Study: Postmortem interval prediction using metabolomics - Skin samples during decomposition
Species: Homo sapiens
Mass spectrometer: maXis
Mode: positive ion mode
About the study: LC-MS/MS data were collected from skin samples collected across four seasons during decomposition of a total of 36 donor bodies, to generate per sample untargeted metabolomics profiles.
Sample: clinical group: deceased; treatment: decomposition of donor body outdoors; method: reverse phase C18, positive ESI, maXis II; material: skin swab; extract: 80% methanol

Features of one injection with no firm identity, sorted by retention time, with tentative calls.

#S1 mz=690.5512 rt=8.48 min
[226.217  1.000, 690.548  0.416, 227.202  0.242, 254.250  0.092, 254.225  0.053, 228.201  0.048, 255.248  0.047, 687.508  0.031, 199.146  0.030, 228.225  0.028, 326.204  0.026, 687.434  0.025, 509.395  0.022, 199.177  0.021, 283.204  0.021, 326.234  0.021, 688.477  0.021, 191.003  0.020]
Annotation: A weak lead: HexCer 32:0;O3, C38H75NO9, [M+H]+. Confidence 0.58.
Peaks:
- 690.548 C38H76NO9+ (precursor)
- 254.250 C16H32NO+
- 227.202 C14H27O2+
- 226.217 C14H28NO+

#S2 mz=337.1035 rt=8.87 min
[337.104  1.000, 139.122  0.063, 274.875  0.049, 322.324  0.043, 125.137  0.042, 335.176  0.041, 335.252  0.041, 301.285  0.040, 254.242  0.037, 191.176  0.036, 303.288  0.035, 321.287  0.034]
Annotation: Tentative composition C18H18NaO5+. Another ion of the same compound would help confirm this.

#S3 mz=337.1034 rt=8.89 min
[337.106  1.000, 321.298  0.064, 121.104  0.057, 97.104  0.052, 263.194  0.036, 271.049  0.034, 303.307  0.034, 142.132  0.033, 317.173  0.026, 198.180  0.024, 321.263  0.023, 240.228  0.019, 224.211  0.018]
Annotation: Tentative composition C18H18NaO5+. Another ion of the same compound would help confirm this.

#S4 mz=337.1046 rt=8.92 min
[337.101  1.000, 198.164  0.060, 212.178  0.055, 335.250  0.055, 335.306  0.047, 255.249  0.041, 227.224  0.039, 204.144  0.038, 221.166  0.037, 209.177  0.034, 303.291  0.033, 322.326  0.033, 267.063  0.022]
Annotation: Tentative composition C18H18NaO5+. Another ion of the same compound would help confirm this.

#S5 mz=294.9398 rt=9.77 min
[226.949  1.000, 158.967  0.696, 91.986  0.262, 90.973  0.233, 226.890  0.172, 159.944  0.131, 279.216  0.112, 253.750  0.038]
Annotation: Probably not a sample metabolite as such: salt cluster ion, C4O4F6Na3+. Confidence 0.97.

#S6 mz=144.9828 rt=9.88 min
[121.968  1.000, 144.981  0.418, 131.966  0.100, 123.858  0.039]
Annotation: Tentative composition C5H2N2NaS+. Some main peaks are unassigned, so the spectrum may be mixed.

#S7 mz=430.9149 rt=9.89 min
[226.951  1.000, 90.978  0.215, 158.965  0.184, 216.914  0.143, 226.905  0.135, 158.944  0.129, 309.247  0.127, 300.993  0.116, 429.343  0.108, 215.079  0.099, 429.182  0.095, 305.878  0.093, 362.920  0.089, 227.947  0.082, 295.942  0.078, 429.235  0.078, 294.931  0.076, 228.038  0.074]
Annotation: Likely inorganic or metal-containing ion. This scan alone may not settle the call. Confidence 0.78.

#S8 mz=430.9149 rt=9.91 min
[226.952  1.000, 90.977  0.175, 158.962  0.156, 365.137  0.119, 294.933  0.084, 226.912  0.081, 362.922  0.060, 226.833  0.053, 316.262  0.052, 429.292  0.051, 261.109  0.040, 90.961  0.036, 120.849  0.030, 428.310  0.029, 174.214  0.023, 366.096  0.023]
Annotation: Likely inorganic or metal-containing ion. Confidence 0.80.
